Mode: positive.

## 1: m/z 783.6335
184.016=100 C7H7NO3P+
599.403=3
723.395=13
724.432=9
765.542=12
Best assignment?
A weak lead: SM 40:3;O2, C45H87N2O6P, [M+H]+. Confidence 0.58. Elutes at 20.4 min.

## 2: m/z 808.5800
146.981=55 C2H5NaO4P+
184.073=3
465.237=3
603.534=31 C39H71O4+
625.516=100
749.508=69 C41H75NaO8P+
808.581=46 C44H84NNaO8P+ (precursor)
What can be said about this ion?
Tentative composition C44H84NNaO8P+. Confidence 0.64. Elutes at 20.6 min.

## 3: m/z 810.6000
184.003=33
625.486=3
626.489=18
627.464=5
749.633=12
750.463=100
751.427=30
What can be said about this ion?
Tentative composition C46H85NO8P+. Much of the strong signal is not assigned to this ion. Elutes at 20.7 min.

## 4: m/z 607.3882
383.139=2
439.203=23 C26H32O4P+
495.265=100 C30H40O4P+
551.327=28 C34H48O4P+
607.389=2 C38H56O4P+ (precursor)
Which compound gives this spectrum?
C38H56O4P+; most likely C38H55O4P as [M+H]+. No structure assigned. Likely class: Organic phosphoric acids and derivatives. Confidence 0.88. Elutes at 20.8 min.
Chance of each structure for C38H55O4P [M+H]+: CC(C)(C)c1ccc(OP(=O)(Oc2ccc(C(C)(C)C)cc2C(C)(C)C)Oc2ccc(C(C)(C)C)cc2C(C)(C)C)cc1 (in silico) 0.16; (2-tert-butylphenyl) bis(2,4-ditert-butylphenyl) phosphate, CC(C)(C)c1ccc(OP(=O)(Oc2ccccc2C(C)(C)C)Oc2ccc(C(C)(C)C)cc2C(C)(C)C)c(C(C)(C)C)c1 0.04; not listed 0.80

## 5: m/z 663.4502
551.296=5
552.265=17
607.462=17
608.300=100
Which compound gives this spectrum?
The ion is C42H64O4P+. A better scan would help confirm this. Much of the strong signal is not assigned to this ion. Elutes at 20.9 min.

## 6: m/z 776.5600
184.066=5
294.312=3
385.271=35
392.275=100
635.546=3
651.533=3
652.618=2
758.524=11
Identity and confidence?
The ion is C45H79NO7P+. Elutes at 21.2 min.

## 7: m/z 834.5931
146.981=66 C2H5NaO4P+
184.073=21
341.304=6 C21H41O3+
469.268=2
491.252=6 C25H41NaO6P+
629.549=30
651.531=100
775.523=19 C43H77NaO8P+
834.596=5 C46H86NNaO8P+ (precursor)
Identity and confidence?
Tentative composition C46H86NNaO8P+. Likely class: Glycerophospholipids. Confidence 0.59. Elutes at 21.3 min.

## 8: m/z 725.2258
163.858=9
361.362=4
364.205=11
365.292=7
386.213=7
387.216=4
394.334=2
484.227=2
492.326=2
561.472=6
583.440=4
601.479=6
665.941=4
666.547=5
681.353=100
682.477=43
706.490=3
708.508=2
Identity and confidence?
Tentative composition C33H41O18+. A better scan would help confirm this. Much of the strong signal is not assigned to this ion. Elutes at 21.4 min.

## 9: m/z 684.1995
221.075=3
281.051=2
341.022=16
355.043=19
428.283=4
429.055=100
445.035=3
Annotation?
Likely siloxane background ion. A better scan would help confirm this. Confidence 0.93. Elutes at 21.5 min.

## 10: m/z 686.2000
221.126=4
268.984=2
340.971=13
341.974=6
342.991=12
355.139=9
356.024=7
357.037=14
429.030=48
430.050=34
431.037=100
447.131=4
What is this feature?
Likely siloxane background ion. A better scan would help confirm this. Confidence 0.93. Elutes at 21.5 min.

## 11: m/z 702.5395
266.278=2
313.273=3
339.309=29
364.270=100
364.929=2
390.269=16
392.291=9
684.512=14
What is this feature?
The ion is C39H77NO7P+. A better scan would help confirm this. Elutes at 21.5 min.

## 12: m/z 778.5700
294.230=3
361.215=8 C25H29O2+
387.235=44
392.221=100 C25H30NO3+
418.217=38
637.436=7
760.471=15
What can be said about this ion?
The ion is C45H81NO7P+. Likely class: Glycerophospholipids. A better scan would help confirm this. Confidence 0.96. Elutes at 21.6 min.

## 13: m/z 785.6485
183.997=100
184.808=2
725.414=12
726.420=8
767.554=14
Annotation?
Tentative composition C45H90N2O6P+. A better scan would help confirm this. Much of the strong signal is not assigned to this ion. Elutes at 21.7 min.

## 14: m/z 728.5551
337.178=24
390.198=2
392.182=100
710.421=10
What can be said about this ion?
The ion is C41H79NO7P+. A better scan would help confirm this. Confidence 0.93. Elutes at 21.9 min.

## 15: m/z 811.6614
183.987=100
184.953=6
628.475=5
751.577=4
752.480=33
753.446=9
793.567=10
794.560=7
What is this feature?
The ion is C47H92N2O6P+. A better scan would help confirm this. Elutes at 21.9 min.

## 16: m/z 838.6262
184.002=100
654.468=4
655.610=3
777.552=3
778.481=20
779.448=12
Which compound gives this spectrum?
A weak lead: PC 40:4, C48H88NO8P, [M+H]+. Confidence 0.56. Elutes at 22.0 min.

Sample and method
Sample origin: Homo sapiens
Mass spectrometer: LTQ Velos ETD
Study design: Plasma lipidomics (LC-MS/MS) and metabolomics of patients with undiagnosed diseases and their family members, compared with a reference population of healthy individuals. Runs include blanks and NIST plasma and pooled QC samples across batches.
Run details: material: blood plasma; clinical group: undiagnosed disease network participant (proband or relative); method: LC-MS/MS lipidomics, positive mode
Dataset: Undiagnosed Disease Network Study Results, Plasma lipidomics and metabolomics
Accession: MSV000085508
